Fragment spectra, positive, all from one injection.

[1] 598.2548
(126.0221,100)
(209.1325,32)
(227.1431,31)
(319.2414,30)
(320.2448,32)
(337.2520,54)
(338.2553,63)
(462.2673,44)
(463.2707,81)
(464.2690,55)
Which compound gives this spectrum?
Best ion formula, uncertain: C26H46NO10S2+. What was isolated is the M+2 isotope of that ion. (p = 0.61). Eluted at 189 s.

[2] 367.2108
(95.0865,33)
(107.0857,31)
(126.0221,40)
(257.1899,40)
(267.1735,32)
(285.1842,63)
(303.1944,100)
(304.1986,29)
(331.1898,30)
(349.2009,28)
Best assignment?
Precursor loses H2O to 349.2009, 2 H2O to 331.1898, CH2O2 + H2O to 303.1944. By mass alone: 107.0857 C8H11+, 95.0865 C7H11+. Eluted at 185 s.

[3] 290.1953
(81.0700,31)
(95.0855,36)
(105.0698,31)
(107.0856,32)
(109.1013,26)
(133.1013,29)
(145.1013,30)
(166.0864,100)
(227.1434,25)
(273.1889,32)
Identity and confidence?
Ion C14H28NO5+, likely [M+NH4]+ of C14H24O5; structure open. A better scan would help confirm this. (p = 0.79). Eluted at 184 s.
Fragment ions: 81.0700 = C6H9+; 95.0855 = C7H11+; 105.0698 = C8H9+; 107.0856 = C8H11+; 109.1013 = C8H13+; 133.1013 = C10H13+; 145.1013 = C11H13+

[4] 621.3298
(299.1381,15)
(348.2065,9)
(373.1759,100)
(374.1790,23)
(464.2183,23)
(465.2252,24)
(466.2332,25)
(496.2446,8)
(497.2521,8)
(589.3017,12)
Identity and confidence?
Best ion formula, uncertain: C34H45N4O7+. (p = 0.74). Eluted at 198 s.
Fragment ions: 299.1381 = C17H19N2O3+; 348.2065 = C22H26N3O+; 373.1759 = C20H25N2O5+; 464.2183 = C26H30N3O5+; 465.2252 = C28H33O6+; 466.2332 = C26H32N3O5+; 496.2446 = C27H34N3O6+; 497.2521 = C29H37O7+; 589.3017 = C33H41N4O6+

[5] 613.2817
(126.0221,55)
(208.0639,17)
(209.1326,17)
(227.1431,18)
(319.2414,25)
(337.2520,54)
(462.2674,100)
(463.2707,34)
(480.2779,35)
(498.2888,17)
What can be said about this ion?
Tentatively 3-Sulfocholyltaurine, CC(CCC(=O)NCCS(=O)(=O)O)C1CCC2C3C(O)CC4CC(OS(=O)(=O)O)CCC4(C)C3CC(O)C12C or a related isomer (C26H45NO10S2, [M+NH4]+). (p = 0.52). Eluted at 188 s.
Chance of each structure for C26H45NO10S2 [M+NH4]+: 3-Sulfocholyltaurine, CC(CCC(=O)NCCS(=O)(=O)O)C1CCC2C3C(O)CC4CC(OS(=O)(=O)O)CCC4(C)C3CC(O)C12C (0.28); CC(CCC(=O)NCCS(=O)(=O)O)C1CCC2C3C(OS(=O)(=O)O)CC4CC(O)CCC4(C)C3CC(O)C12C (0.14); CC(CCC(=O)NCCS(=O)(=O)O)C1CCC2C3C(O)CC4CC(O)CCC4(C)C3CC(OS(=O)(=O)O)C12C (in silico) (0.03); something else (0.55)
Fragment ions: 126.0221 = C2H8NO3S+; 208.0639 = C7H14NO4S+; 227.1431 = C16H19O+; 462.2674 = C22H40NO9+; 480.2779 = C22H42NO10+; 498.2888 = C23H48NO6S2+

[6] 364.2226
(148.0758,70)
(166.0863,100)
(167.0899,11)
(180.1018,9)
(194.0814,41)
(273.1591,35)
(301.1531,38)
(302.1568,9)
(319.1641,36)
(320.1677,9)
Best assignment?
Best ion formula, uncertain: C19H30N3O4+. A better scan would help confirm this. (p = 0.75). Eluted at 183 s.
Fragment ions: 148.0758 = C9H10NO+; 166.0863 = C9H12NO2+; 180.1018 = C10H14NO2+; 194.0814 = C10H12NO3+; 273.1591 = C16H21N2O2+; 301.1531 = C17H21N2O3+; 319.1641 = C17H23N2O4+

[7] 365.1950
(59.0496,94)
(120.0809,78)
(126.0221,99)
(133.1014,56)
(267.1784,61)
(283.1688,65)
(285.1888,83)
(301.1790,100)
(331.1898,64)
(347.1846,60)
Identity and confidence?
Precursor loses H2O to 347.1846, CH2O2 + H2O to 301.1790. By mass alone: 133.1014 C10H13+, 120.0809 C8H10N+, 59.0496 C3H7O+. Possible markers: 120.0809 (phenylalanine immonium). Eluted at 194 s.

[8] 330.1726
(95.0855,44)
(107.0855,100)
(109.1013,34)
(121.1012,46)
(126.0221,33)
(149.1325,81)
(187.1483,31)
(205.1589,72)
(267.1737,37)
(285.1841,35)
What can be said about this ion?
Best ion formula, uncertain: C16H28NO4S+. A better scan would help confirm this. (p = 0.77). Eluted at 183 s.
Fragment ions: 95.0855 = C7H11+; 107.0855 = C8H11+; 109.1013 = C8H13+; 121.1012 = C9H13+; 126.0221 = C2H8NO3S+; 149.1325 = C11H17+; 187.1483 = C14H19+; 205.1589 = C14H21O+

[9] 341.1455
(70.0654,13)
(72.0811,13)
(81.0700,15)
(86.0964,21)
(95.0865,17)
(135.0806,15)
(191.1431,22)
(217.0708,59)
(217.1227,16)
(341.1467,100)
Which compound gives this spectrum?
Best ion formula, uncertain: C17H22N2NaO4+. A better scan would help confirm this. (p = 0.72). Eluted at 183 s.
Fragment ions: 70.0654 = C4H8N+; 72.0811 = C4H10N+; 81.0700 = C6H9+; 86.0964 = C5H12N+; 95.0865 = C7H11+; 135.0806 = C9H11O+; 191.1431 = C13H19O+; 217.0708 = C10H12NNaO3+•; 217.1227 = C14H17O2+; 341.1467 = C17H22N2NaO4+ (precursor)

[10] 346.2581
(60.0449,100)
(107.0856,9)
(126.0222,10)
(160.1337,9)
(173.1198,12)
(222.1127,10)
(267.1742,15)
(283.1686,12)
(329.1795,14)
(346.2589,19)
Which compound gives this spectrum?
Best ion formula, uncertain: C18H36NO5+. A better scan would help confirm this. (p = 0.90). Eluted at 198 s.
Fragment ions: 60.0449 = C2H6NO+; 107.0856 = C8H11+; 160.1337 = C8H18NO2+; 173.1198 = C12H15N+•; 346.2589 = C18H36NO5+ (precursor)

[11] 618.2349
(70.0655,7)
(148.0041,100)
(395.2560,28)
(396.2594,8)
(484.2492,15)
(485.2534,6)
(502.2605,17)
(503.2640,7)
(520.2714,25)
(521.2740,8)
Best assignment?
Tentatively 3-Sulfocholyltaurine, CC(CCC(=O)NCCS(=O)(=O)O)C1CCC2C3C(O)CC4CC(OS(=O)(=O)O)CCC4(C)C3CC(O)C12C or a related isomer (C26H45NO10S2, [M+Na]+). (p = 0.52). Eluted at 201 s.
Chance of each structure for C26H45NO10S2 [M+Na]+: 3-Sulfocholyltaurine, CC(CCC(=O)NCCS(=O)(=O)O)C1CCC2C3C(O)CC4CC(OS(=O)(=O)O)CCC4(C)C3CC(O)C12C (0.14); CC(CCC(=O)NCCS(=O)(=O)O)C1CCC2C3C(OS(=O)(=O)O)CC4CC(O)CCC4(C)C3CC(O)C12C (0.09); CC(CCC(=O)NCCS(=O)(=O)O)C1CCC2C3C(OS(=O)(=O)O)C(O)C4CC(O)CCC4(C)C3CCC12C (0.07); something else (0.70)
Fragment ions: 70.0655 = C4H8N+; 520.2714 = C26H43NNaO6S+

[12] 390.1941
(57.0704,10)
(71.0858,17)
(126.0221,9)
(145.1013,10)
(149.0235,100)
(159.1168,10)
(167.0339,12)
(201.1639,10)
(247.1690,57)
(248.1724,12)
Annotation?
By mass alone: 159.1168 C12H15+, 145.1013 C11H13+, 71.0858 C5H11+, 57.0704 C4H9+. Eluted at 188 s.

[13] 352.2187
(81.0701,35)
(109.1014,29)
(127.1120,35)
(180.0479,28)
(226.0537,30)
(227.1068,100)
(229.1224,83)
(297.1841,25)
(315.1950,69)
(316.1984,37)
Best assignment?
Probably not a sample metabolite as such: calcium adduct ion, CaC15H38NO3S+. (p = 0.51). Eluted at 191 s.

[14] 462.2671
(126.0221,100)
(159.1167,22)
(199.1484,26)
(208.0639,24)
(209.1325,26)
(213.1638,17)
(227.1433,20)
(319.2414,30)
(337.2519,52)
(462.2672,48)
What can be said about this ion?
Best ion formula, uncertain: C26H40NO4S+. (p = 0.64). Eluted at 186 s.
Fragment ions: 126.0221 = C2H8NO3S+; 159.1167 = C12H15+; 199.1484 = C15H19+; 208.0639 = C7H14NO4S+; 209.1325 = C16H17+; 213.1638 = C16H21+; 227.1433 = C16H19O+; 319.2414 = C24H31+; 337.2519 = C24H33O+; 462.2672 = C26H40NO4S+ (precursor)

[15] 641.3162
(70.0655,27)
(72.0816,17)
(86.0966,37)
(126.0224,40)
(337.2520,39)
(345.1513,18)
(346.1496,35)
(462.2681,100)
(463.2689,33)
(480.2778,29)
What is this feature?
By mass alone: 86.0966 C5H12N+, 72.0816 C4H10N+, 70.0655 C4H8N+. Possible markers: 86.0966 (leucine or isoleucine immonium), 70.0655 (proline immonium). Eluted at 197 s.

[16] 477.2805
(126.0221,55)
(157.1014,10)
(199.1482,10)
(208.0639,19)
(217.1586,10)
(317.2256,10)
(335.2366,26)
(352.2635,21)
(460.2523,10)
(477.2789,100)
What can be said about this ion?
Precursor loses NH3 to 460.2523. By mass alone: 157.1014 C12H13+. Ranked ion formulas (unconfirmed): C26H41N2O4S+ (score 0.13, explains 100%). Eluted at 191 s.

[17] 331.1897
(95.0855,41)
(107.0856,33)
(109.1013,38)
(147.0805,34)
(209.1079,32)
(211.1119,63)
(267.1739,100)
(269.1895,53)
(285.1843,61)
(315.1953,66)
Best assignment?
Ion C20H27O4+, likely [M+H]+ of C20H26O4; structure open. (p = 0.81). Eluted at 197 s.
Chance of each structure for C20H26O4 [M+H]+: 15-Hydroxy-7-oxodehydroabietic acid, CC(C)(O)c1ccc2c(c1)C(=O)CC1C(C)(C(=O)O)CCCC21C (0.34); C=C1C(=O)C23CCC4C(C)(C(=O)O)CCCC4(C)C2=CCC1(O)C3 (0.09); C=C(CO)c1ccc2c(c1)C(O)CC1C(C)(C(=O)O)CCCC21C (0.07); C=C1C(=O)C23CC1CC=C2C1(C)CCCC(C)(C(=O)O)C1C(O)C3 (0.04); something else (0.46)
Fragment ions: 95.0855 = C7H11+; 107.0856 = C8H11+; 109.1013 = C8H13+; 147.0805 = C10H11O+; 211.1119 = C15H15O+; 267.1739 = C19H23O+; 269.1895 = C19H25O+; 285.1843 = C19H25O2+

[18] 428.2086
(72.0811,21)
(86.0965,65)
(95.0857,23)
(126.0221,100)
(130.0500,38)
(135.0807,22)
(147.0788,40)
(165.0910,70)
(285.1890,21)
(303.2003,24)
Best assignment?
By mass alone: 130.0500 C5H8NO3+, 95.0857 C7H11+, 86.0965 C5H12N+, 72.0811 C4H10N+. Possible markers: 86.0965 (leucine or isoleucine immonium). Eluted at 189 s.

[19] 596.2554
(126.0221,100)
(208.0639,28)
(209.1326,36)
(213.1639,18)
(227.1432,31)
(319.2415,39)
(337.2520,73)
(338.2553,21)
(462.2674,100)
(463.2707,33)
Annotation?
Tentatively 3-Sulfocholyltaurine, CC(CCC(=O)NCCS(=O)(=O)O)C1CCC2C3C(O)CC4CC(OS(=O)(=O)O)CCC4(C)C3CC(O)C12C or a related isomer (C26H45NO10S2, [M+H]+). Class: Steroids and steroid derivatives. (p = 0.52). Eluted at 196 s.
Chance of each structure for C26H45NO10S2 [M+H]+: 3-Sulfocholyltaurine, CC(CCC(=O)NCCS(=O)(=O)O)C1CCC2C3C(O)CC4CC(OS(=O)(=O)O)CCC4(C)C3CC(O)C12C (0.40); CC(CCC(=O)NCCS(=O)(=O)O)C1CCC2C3C(OS(=O)(=O)O)CC4CC(O)CCC4(C)C3CC(O)C12C (0.13); CC(CCC(=O)NCCS(=O)(=O)O)C1CCC2C3C(OS(=O)(=O)O)C(O)C4CC(O)CCC4(C)C3CCC12C (0.06); something else (0.41)
Fragment ions: 126.0221 = C2H8NO3S+; 208.0639 = C7H14NO4S+; 209.1326 = C16H17+; 213.1639 = C16H21+; 227.1432 = C16H19O+; 319.2415 = C24H31+; 337.2520 = C24H33O+; 462.2674 = C22H40NO9+

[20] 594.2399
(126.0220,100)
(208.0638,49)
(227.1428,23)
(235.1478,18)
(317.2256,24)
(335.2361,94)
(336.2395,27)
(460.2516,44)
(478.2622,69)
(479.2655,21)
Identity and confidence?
Ion C26H44NO10S2+, likely [M+H]+ of C26H43NO10S2; structure open. (p = 0.75). Eluted at 184 s.
Fragment ions: 126.0220 = C2H8NO3S+; 208.0638 = C7H14NO4S+; 227.1428 = C16H19O+; 235.1478 = C18H19+; 317.2256 = C24H29+; 335.2361 = C24H31O+; 460.2516 = C22H38NO9+; 478.2622 = C22H40NO10+

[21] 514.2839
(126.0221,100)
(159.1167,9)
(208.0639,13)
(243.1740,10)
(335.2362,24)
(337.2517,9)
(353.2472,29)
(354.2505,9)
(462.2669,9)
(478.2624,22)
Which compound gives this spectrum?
Tentatively 7-oxo-taurodeoxycholate, CC(CCC(=O)NCCS(=O)(=O)O)C1CCC2C3C(=O)CC4CC(O)CCC4(C)C3CC(O)C12C (C26H43NO7S, [M+H]+). (p = 0.51). Eluted at 199 s.
Chance of each structure for C26H43NO7S [M+H]+: 7-oxo-taurodeoxycholate, CC(CCC(=O)NCCS(=O)(=O)O)C1CCC2C3C(=O)CC4CC(O)CCC4(C)C3CC(O)C12C (0.51); something else (0.49)
Fragment ions: 126.0221 = C2H8NO3S+; 159.1167 = C12H15+; 208.0639 = C7H14NO4S+; 243.1740 = C17H23O+; 335.2362 = C24H31O+; 337.2517 = C24H33O+; 353.2472 = C24H33O2+; 478.2624 = C26H40NO5S+

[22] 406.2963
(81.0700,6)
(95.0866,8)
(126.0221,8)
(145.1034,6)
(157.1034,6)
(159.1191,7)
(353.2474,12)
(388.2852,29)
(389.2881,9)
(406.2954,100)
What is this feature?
Composition C24H40NO4+; not identified further. A better scan would help confirm this. (p = 0.96). Eluted at 195 s.
Chance of each structure for C24H36O4 [M+NH4]+: 3,6-Diketocholanic acid, CC(CCC(=O)O)C1CCC2C3CC(=O)C4CC(=O)CCC4(C)C3CCC12C (0.08); 3,7-Diketocholanic acid, CC(CCC(=O)O)C1CCC2C3C(=O)CC4CC(=O)CCC4(C)C3CCC12C (0.04); CC(CCC(=O)O)C1CCC2C3CCC4CC(=O)C(=O)CC4(C)C3CCC12C (0.03); something else (0.85)
Fragment ions: 81.0700 = C6H9+; 95.0866 = C7H11+; 353.2474 = C24H33O2+; 388.2852 = C24H38NO3+; 406.2954 = C24H40NO4+ (precursor)

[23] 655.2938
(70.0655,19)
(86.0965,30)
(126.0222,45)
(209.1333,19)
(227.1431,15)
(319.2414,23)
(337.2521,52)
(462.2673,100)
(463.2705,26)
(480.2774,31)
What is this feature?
Ion C28H51N2O11S2+, likely [M+NH4]+ of C28H47NO11S2; structure open. (p = 0.74). Eluted at 193 s.
Fragment ions: 70.0655 = C4H8N+; 86.0965 = C5H12N+; 126.0222 = C2H8NO3S+; 227.1431 = C16H19O+

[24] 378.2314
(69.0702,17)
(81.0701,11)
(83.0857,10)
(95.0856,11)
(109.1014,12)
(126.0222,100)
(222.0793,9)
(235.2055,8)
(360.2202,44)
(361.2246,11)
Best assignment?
A weak lead: FA 16:1;O amide of taurine, C18H35NO5S, [M+H]+. (p = 0.68). Eluted at 192 s.
Fragment ions: 69.0702 = C5H9+; 81.0701 = C6H9+; 83.0857 = C6H11+; 95.0856 = C7H11+; 109.1014 = C8H13+; 126.0222 = C2H8NO3S+; 222.0793 = C8H16NO4S+; 235.2055 = C16H27O+; 360.2202 = C18H34NO4S+

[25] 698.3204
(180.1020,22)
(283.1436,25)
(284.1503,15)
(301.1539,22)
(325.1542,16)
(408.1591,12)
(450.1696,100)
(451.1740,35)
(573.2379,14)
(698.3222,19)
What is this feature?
Ion C35H48N5O8S+, likely [M+H]+ of C35H47N5O8S; structure open. (p = 0.85). Eluted at 192 s.
Fragment ions: 180.1020 = C10H14NO2+; 408.1591 = C19H26N3O5S+; 450.1696 = C21H28N3O6S+; 573.2379 = C28H37N4O7S+; 698.3222 = C35H48N5O8S+ (precursor)

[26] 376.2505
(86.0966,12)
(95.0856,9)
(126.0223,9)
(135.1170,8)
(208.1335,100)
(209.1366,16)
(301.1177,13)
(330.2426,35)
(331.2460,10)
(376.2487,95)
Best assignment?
Ion C22H34NO4+, likely [M+H]+ of C22H33NO4; structure open. (p = 0.90). Eluted at 182 s.
Chance of each structure for C22H33NO4 [M+H]+: CC1(C(=O)O)CCCC2(C)C1CCC1(C)C3=C(CCC12)CN(CCO)C3=O (in silico) (0.12); CC1(C(=O)O)CCCC2(C)C1CCC1(C)C3=C(CCC12)C(=O)N(CCO)C3 (in silico) (0.03); something else (0.85)
Fragment ions: 86.0966 = C5H12N+; 95.0856 = C7H11+; 135.1170 = C10H15+; 208.1335 = C12H18NO2+; 330.2426 = C21H32NO2+; 376.2487 = C22H34NO4+ (precursor)

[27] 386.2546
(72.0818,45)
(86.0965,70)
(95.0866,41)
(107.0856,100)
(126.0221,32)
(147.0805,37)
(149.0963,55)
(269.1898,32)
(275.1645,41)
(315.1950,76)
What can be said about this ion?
Best ion formula, uncertain: C20H36NO6+. (p = 0.76). Eluted at 193 s.
Fragment ions: 95.0866 = C7H11+; 107.0856 = C8H11+; 147.0805 = C10H11O+; 149.0963 = C10H13O+; 269.1898 = C19H25O+; 275.1645 = C17H23O3+; 315.1950 = C20H27O3+

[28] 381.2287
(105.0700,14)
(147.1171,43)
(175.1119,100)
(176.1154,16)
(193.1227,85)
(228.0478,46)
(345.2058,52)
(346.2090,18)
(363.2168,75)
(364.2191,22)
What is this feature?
Ion C21H33O6+, likely [M+H]+ of C21H32O6; structure open. (p = 0.75). Eluted at 190 s.
Fragment ions: 105.0700 = C8H9+; 147.1171 = C11H15+; 175.1119 = C12H15O+; 193.1227 = C12H17O2+; 345.2058 = C21H29O4+; 363.2168 = C21H31O5+

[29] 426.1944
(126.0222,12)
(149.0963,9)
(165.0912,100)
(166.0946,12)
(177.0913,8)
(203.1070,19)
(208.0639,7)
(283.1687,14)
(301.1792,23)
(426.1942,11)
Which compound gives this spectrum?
Ion C21H32NO6S+, likely [M+H]+ of C21H31NO6S; structure open. (p = 0.83). Eluted at 202 s.
Fragment ions: 126.0222 = C2H8NO3S+; 149.0963 = C10H13O+; 165.0912 = C10H13O2+; 177.0913 = C11H13O2+; 203.1070 = C13H15O2+; 208.0639 = C7H14NO4S+; 283.1687 = C19H23O2+; 301.1792 = C19H25O3+; 426.1942 = C21H32NO6S+ (precursor)

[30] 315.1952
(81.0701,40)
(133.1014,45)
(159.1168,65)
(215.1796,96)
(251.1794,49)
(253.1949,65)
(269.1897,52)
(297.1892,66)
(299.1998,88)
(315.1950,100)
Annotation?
Precursor loses CH2O2 to 269.1897, CH2O2 + H2O to 251.1794. By mass alone: 159.1168 C12H15+, 133.1014 C10H13+, 81.0701 C6H9+. Eluted at 181 s.

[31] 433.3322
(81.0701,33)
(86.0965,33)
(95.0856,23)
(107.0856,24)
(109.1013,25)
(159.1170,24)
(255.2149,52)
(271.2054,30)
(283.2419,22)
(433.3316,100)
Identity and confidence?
By mass alone: 159.1170 C12H15+, 109.1013 C8H13+, 107.0856 C8H11+, 95.0856 C7H11+, 86.0965 C5H12N+, 81.0701 C6H9+. Possible markers: 86.0965 (leucine or isoleucine immonium). Eluted at 181 s.

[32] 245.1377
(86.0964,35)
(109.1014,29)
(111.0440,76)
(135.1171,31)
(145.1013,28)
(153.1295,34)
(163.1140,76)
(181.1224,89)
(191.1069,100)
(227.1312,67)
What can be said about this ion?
Precursor loses 3 H2O to 191.1069, CH2O2 + H2O to 181.1224. By mass alone: 145.1013 C11H13+, 135.1171 C10H15+, 109.1014 C8H13+, 86.0964 C5H12N+. Possible markers: 86.0964 (leucine or isoleucine immonium). Eluted at 186 s.

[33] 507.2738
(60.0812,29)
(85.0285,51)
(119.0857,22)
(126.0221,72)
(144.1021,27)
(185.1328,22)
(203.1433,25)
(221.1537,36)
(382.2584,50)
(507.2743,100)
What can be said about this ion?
Ion C23H43N2O8S+, likely [M+H]+ of C23H42N2O8S; structure open. (p = 0.78). Eluted at 191 s.
Chance of each structure for C23H42N2O8S [M+H]+: C[N+](C)(C)CC(CC(=O)[O-])OC(=O)CCCCCCCC=CCCCC(=O)NCCS(=O)(=O)O (in silico) (0.11); something else (0.89)
Fragment ions: 60.0812 = C3H10N+; 85.0285 = C4H5O2+; 119.0857 = C9H11+; 126.0221 = C2H8NO3S+; 144.1021 = C7H14NO2+; 185.1328 = C14H17+; 203.1433 = C14H19O+; 221.1537 = C14H21O2+; 382.2584 = C21H36NO5+; 507.2743 = C23H43N2O8S+ (precursor)

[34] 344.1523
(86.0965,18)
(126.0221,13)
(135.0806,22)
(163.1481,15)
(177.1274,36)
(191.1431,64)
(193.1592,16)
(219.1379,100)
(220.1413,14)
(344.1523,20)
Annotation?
Ion C16H26NO5S+, likely [M+H]+ of C16H25NO5S; structure open. (p = 0.86). Eluted at 183 s.
Fragment ions: 86.0965 = C5H12N+; 126.0221 = C2H8NO3S+; 135.0806 = C9H11O+; 163.1481 = C12H19+; 177.1274 = C12H17O+; 191.1431 = C13H19O+; 193.1592 = C13H21O+; 219.1379 = C14H19O2+; 344.1523 = C16H26NO5S+ (precursor)

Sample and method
Organism: Mus musculus
Mass spectrometer: Q-Exactive
Preparation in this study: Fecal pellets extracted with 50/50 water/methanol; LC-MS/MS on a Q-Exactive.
Sample: cage: 10; genotype: LDLR knockout; dose: 4 weeks; extract: 50/50 water/methanol; treatment: intermittent hypoxia (IHH); latitude and longitude as deposited: 32.84 N, 117.26 W; time: collection 3; setting: In chamber; medium: high-fat diet; material: feces
Dataset: Mouse Fecal Metabolites
